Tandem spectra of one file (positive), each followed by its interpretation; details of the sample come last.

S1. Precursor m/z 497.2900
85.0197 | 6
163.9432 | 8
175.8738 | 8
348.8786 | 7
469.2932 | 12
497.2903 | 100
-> Best ion formula, uncertain: C30H41O6+. Observed at 332 s.

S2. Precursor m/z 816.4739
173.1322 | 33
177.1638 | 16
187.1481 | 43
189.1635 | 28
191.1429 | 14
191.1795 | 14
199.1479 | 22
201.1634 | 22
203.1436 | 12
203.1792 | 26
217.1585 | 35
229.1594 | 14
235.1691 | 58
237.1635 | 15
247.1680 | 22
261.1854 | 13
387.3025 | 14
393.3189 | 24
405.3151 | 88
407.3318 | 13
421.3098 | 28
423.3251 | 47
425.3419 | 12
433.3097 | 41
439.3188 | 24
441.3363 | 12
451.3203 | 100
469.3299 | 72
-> Likely formula C41H66O15 ([M+NH4]+, ion C41H70NO15+). Likely class: Prenol lipids. Observed at 335 s.
Assigned peaks: 469.3299 C30H45O4+; 441.3363 C29H45O3+; 439.3188 C29H43O3+; 433.3097 C30H41O2+; 425.3419 C29H45O2+; 423.3251 C29H43O2+; 421.3098 C29H41O2+; 407.3318 C29H43O+; 405.3151 C29H41O+; 261.1854 C17H25O2+; 237.1635 C18H21+; 235.1691 C15H23O2+; 229.1594 C16H21O+; 217.1585 C15H21O+; 203.1792 C15H23+; 203.1436 C14H19O+; 199.1479 C15H19+; 191.1795 C14H23+; 191.1429 C13H19O+

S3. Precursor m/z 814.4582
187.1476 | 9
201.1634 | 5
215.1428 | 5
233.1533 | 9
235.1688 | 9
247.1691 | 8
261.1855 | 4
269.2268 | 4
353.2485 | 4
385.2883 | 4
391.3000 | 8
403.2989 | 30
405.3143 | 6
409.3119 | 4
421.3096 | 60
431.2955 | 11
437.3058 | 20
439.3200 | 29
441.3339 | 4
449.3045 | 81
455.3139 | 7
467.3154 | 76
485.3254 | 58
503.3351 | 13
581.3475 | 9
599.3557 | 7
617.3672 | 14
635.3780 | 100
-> Tentatively Madlongiside b, CC1(C)CCC2(C(=O)OC3OCC(O)C(O)C3O)CCC3(C)C(=CCC4C5(C)CC(=O)C(OC6OC(CO)C(O)C(O)C6O)C(C)(CO)C5C(O)CC43C)C2C1 or a related isomer (C41H64O15, [M+NH4]+). Observed at 336 s.
Candidates for C41H64O15 [M+NH4]+, with the chance of each: Madlongiside b, CC1(C)CCC2(C(=O)OC3OCC(O)C(O)C3O)CCC3(C)C(=CCC4C5(C)CC(=O)C(OC6OC(CO)C(O)C(O)C6O)C(C)(CO)C5C(O)CC43C)C2C1: 0.26; CC1(C=O)CCC2(C(=O)OC3OC(CO)C(O)C(O)C3O)CCC3(C)C(=CCC4C5(C)CC(O)C(OC6OCC(O)C(O)C6O)C(C)(CO)C5CCC43C)C2C1: 0.06; none of these: 0.68
Assigned peaks: 635.3780 C35H55O10+; 617.3672 C35H53O9+; 503.3351 C30H47O6+; 485.3254 C30H45O5+; 467.3154 C30H43O4+; 455.3139 C29H43O4+; 439.3200 C29H43O3+; 437.3058 C29H41O3+; 431.2955 C30H39O2+; 421.3096 C29H41O2+; 405.3143 C29H41O+; 403.2989 C29H39O+; 391.3000 C28H39O+; 385.2883 C29H37+; 353.2485 C24H33O2+; 269.2268 C20H29+; 261.1855 C17H25O2+; 247.1691 C16H23O2+; 235.1688 C15H23O2+; 233.1533 C15H21O2+; 215.1428 C15H19O+

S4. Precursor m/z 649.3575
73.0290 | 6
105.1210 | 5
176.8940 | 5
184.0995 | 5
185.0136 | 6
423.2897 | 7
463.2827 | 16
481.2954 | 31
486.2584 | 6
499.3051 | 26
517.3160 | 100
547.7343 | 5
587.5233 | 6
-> Best ion formula, uncertain: C35H53O11+. Observed at 353 s.
Assigned peaks: 517.3160 C30H45O7+; 499.3051 C30H43O6+; 481.2954 C30H41O5+; 423.2897 C28H39O3+; 73.0290 C3H5O2+

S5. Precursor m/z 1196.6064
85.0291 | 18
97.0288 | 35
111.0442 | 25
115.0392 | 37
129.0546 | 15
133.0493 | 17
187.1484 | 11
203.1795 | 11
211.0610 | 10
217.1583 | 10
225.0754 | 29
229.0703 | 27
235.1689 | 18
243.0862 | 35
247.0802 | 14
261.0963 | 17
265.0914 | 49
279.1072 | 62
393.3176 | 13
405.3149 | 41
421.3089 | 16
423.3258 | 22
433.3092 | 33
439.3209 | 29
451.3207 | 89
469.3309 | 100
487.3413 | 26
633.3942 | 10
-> Likely formula C56H90O26 ([M+NH4]+, ion C56H94NO26+). Observed at 356 s.
Assigned peaks: 487.3413 C30H47O5+; 469.3309 C30H45O4+; 451.3207 C30H43O3+; 439.3209 C29H43O3+; 433.3092 C30H41O2+; 423.3258 C29H43O2+; 421.3089 C29H41O2+; 405.3149 C29H41O+; 393.3176 C28H41O+; 279.1072 C11H19O8+; 265.0914 C10H17O8+; 261.0963 C11H17O7+; 247.0802 C10H15O7+; 243.0862 C11H15O6+; 235.1689 C15H23O2+; 229.0703 C10H13O6+; 225.0754 C11H13O5+; 217.1583 C15H21O+; 211.0610 C10H11O5+; 203.1795 C15H23+; 133.0493 C5H9O4+; 129.0546 C6H9O3+; 115.0392 C5H7O3+; 111.0442 C6H7O2+; 97.0288 C5H5O2+; 85.0291 C4H5O2+

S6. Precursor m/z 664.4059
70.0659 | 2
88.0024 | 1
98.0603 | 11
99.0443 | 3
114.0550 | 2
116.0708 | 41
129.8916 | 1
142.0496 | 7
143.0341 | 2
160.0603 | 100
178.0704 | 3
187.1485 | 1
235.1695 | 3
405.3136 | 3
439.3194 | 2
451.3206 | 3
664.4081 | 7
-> Best ion formula, uncertain: C36H58NO10+. This ion alone may not settle the call. Observed at 371 s.
Assigned peaks: 664.4081 C36H58NO10+ (precursor); 160.0603 C6H10NO4+; 142.0496 C6H8NO3+; 116.0708 C5H10NO2+; 98.0603 C5H8NO+

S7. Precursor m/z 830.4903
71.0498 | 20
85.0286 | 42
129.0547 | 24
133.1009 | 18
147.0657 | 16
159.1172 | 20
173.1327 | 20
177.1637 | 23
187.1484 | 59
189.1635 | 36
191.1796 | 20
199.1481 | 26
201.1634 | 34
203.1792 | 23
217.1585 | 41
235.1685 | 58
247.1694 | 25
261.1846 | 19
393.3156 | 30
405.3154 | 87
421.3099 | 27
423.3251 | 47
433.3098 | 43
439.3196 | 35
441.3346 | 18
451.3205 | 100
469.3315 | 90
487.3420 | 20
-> [M+NH4]+ of C42H68O15; probably 3-Glu-28-Glu-Bayogenin (NMR), CC1(C)CCC2(C(=O)OC3OC(CO)C(O)C(O)C3O)CCC3(C)C(=CCC4C5(C)CC(O)C(OC6OC(CO)C(O)C(O)C6O)C(C)(CO)C5CCC43C)C2C1 or a near isomer. Likely class: Prenol lipids. Observed at 377 s.
Assigned peaks: 487.3420 C30H47O5+; 469.3315 C30H45O4+; 451.3205 C30H43O3+; 441.3346 C29H45O3+; 439.3196 C29H43O3+; 433.3098 C30H41O2+; 423.3251 C29H43O2+; 421.3099 C29H41O2+; 405.3154 C29H41O+; 393.3156 C28H41O+; 261.1846 C17H25O2+; 247.1694 C16H23O2+; 235.1685 C15H23O2+; 217.1585 C15H21O+; 203.1792 C15H23+; 199.1481 C15H19+; 191.1796 C14H23+; 159.1172 C12H15+; 147.0657 C6H11O4+; 133.1009 C10H13+; 129.0547 C6H9O3+; 85.0286 C4H5O2+; 71.0498 C4H7O+

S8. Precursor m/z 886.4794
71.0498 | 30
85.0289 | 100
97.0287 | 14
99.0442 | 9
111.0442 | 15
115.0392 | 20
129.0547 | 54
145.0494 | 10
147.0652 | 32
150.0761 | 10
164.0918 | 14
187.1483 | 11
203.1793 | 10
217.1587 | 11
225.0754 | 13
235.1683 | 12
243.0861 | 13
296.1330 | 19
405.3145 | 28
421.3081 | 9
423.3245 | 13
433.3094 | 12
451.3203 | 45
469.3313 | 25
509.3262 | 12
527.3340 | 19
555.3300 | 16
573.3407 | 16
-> Likely formula C44H68O17 ([M+NH4]+, ion C44H72NO17+). Observed at 380 s.
Assigned peaks: 573.3407 C33H49O8+; 555.3300 C33H47O7+; 509.3262 C32H45O5+; 469.3313 C30H45O4+; 451.3203 C30H43O3+; 433.3094 C30H41O2+; 423.3245 C29H43O2+; 405.3145 C29H41O+; 296.1330 C11H22NO8+; 243.0861 C11H15O6+; 235.1683 C15H23O2+; 225.0754 C11H13O5+; 217.1587 C15H21O+; 203.1793 C15H23+; 164.0918 C6H14NO4+; 150.0761 C5H12NO4+; 147.0652 C6H11O4+; 145.0494 C6H9O4+; 129.0547 C6H9O3+; 115.0392 C5H7O3+; 111.0442 C6H7O2+; 99.0442 C5H7O2+; 97.0287 C5H5O2+; 85.0289 C4H5O2+; 71.0498 C4H7O+

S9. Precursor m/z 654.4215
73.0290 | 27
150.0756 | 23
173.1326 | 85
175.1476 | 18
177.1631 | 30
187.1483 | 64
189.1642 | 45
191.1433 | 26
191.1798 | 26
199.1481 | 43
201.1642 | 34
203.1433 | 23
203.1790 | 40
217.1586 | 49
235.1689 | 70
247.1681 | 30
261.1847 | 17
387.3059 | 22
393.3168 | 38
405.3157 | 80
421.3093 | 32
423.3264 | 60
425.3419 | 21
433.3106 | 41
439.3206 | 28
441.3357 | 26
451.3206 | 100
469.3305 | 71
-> Composition C35H60NO10+; not identified further. Likely class: Prenol lipids. Observed at 381 s.
Assigned peaks: 441.3357 C29H45O3+; 425.3419 C29H45O2+; 261.1847 C17H25O2+; 235.1689 C15H23O2+; 217.1586 C15H21O+; 203.1790 C15H23+; 203.1433 C14H19O+; 199.1481 C15H19+; 191.1798 C14H23+; 191.1433 C13H19O+; 150.0756 C5H12NO4+; 73.0290 C3H5O2+

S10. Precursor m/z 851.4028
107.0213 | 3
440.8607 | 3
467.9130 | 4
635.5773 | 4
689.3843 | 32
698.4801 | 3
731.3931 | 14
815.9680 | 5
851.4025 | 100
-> Best ion formula, uncertain: C41H64NaO17+. This ion alone may not settle the call. Observed at 389 s.

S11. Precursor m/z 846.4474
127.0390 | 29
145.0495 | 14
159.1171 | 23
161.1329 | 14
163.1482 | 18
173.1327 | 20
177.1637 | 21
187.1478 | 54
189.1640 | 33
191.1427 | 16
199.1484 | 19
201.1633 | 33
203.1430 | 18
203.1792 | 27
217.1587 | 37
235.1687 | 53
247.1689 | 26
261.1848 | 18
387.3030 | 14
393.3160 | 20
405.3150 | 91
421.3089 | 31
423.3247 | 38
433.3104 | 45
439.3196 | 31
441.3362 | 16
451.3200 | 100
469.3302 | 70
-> Likely formula C41H64O17 ([M+NH4]+, ion C41H68NO17+). Observed at 390 s.
Assigned peaks: 469.3302 C30H45O4+; 451.3200 C30H43O3+; 441.3362 C29H45O3+; 439.3196 C29H43O3+; 433.3104 C30H41O2+; 423.3247 C29H43O2+; 421.3089 C29H41O2+; 405.3150 C29H41O+; 393.3160 C28H41O+; 387.3030 C29H39+; 261.1848 C17H25O2+; 247.1689 C16H23O2+; 235.1687 C15H23O2+; 217.1587 C15H21O+; 203.1792 C15H23+; 203.1430 C14H19O+; 199.1484 C15H19+; 191.1427 C13H19O+; 161.1329 C12H17+; 159.1171 C12H15+; 145.0495 C6H9O4+; 127.0390 C6H7O3+

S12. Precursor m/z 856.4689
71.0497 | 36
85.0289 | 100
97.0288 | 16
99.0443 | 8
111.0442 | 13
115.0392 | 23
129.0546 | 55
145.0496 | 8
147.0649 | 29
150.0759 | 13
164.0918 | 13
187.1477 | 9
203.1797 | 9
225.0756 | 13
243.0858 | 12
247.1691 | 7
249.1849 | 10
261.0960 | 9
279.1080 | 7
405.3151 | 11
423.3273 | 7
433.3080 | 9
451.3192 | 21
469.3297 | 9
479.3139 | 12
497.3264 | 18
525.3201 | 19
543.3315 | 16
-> Likely formula C43H66O16 ([M+NH4]+, ion C43H70NO16+). Observed at 400 s.
Assigned peaks: 543.3315 C32H47O7+; 525.3201 C32H45O6+; 497.3264 C31H45O5+; 479.3139 C31H43O4+; 469.3297 C30H45O4+; 451.3192 C30H43O3+; 423.3273 C29H43O2+; 405.3151 C29H41O+; 279.1080 C11H19O8+; 261.0960 C11H17O7+; 249.1849 C16H25O2+; 247.1691 C16H23O2+; 243.0858 C11H15O6+; 225.0756 C11H13O5+; 203.1797 C15H23+; 164.0918 C6H14NO4+; 150.0759 C5H12NO4+; 147.0649 C6H11O4+; 145.0496 C6H9O4+; 129.0546 C6H9O3+; 115.0392 C5H7O3+; 111.0442 C6H7O2+; 99.0443 C5H7O2+; 97.0288 C5H5O2+; 85.0289 C4H5O2+; 71.0497 C4H7O+

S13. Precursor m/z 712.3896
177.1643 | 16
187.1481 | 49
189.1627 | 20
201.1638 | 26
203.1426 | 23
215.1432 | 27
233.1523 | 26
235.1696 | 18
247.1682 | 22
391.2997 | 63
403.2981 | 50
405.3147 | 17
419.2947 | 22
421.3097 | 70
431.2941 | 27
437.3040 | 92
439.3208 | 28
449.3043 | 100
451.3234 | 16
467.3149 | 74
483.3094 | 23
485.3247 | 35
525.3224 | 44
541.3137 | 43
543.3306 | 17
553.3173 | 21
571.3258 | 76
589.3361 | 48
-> Likely formula C36H54O13 ([M+NH4]+, ion C36H58NO13+). Observed at 403 s.
Assigned peaks: 589.3361 C33H49O9+; 571.3258 C33H47O8+; 553.3173 C33H45O7+; 543.3306 C32H47O7+; 485.3247 C30H45O5+; 483.3094 C30H43O5+; 467.3149 C30H43O4+; 439.3208 C29H43O3+; 437.3040 C29H41O3+; 421.3097 C29H41O2+; 405.3147 C29H41O+; 391.2997 C28H39O+; 247.1682 C16H23O2+; 235.1696 C15H23O2+; 215.1432 C15H19O+; 203.1426 C14H19O+

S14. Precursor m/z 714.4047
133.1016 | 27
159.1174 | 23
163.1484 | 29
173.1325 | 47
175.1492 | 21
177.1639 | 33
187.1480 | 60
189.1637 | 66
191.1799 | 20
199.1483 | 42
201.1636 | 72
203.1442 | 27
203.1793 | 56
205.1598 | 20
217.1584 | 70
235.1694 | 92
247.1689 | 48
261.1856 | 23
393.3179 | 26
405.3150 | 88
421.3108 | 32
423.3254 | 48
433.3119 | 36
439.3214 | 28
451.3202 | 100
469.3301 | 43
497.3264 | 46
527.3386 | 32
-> Likely formula C36H56O13 ([M+NH4]+, ion C36H60NO13+). Observed at 406 s.
Assigned peaks: 469.3301 C30H45O4+; 439.3214 C29H43O3+; 423.3254 C29H43O2+; 261.1856 C17H25O2+; 247.1689 C16H23O2+; 235.1694 C15H23O2+; 217.1584 C15H21O+; 205.1598 C14H21O+; 203.1793 C15H23+; 203.1442 C14H19O+; 199.1483 C15H19+; 191.1799 C14H23+; 159.1174 C12H15+; 133.1016 C10H13+

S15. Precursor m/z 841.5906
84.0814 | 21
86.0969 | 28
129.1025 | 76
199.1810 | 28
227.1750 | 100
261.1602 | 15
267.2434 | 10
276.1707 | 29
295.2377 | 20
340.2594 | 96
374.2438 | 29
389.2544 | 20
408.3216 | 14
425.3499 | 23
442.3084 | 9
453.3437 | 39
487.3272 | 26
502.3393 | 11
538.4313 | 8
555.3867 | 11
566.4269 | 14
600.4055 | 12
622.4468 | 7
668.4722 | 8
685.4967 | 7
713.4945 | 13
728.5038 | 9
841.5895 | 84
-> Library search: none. No formula scored well. Fragments with one fitting formula: 129.1025 C6H13N2O+, 86.0969 C5H12N+, 84.0814 C5H10N+. Observed at 407 s.

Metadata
Source: Synsepalum dulcificum
MS platform: Orbitrap Fusion
Material: stem
Setting: botanical garden, adult live plants
Study: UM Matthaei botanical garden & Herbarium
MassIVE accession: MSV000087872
